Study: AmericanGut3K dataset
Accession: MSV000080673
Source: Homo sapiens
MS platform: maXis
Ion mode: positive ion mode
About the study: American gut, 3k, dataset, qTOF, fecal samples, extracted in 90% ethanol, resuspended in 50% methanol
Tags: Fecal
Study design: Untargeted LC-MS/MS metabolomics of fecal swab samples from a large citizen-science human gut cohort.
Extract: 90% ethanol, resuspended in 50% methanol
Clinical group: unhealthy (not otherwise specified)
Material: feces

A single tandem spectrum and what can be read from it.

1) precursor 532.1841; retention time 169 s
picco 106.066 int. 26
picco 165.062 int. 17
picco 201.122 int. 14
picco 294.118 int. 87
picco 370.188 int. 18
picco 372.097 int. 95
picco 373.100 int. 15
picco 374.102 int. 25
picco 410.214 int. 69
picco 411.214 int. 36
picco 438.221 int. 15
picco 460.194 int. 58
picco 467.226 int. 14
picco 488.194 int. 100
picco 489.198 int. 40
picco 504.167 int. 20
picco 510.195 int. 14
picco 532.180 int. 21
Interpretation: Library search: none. No confident formula. Precursor loses CO2 to 488.194. Fragments with one fitting formula: 106.066 C7H8N+.
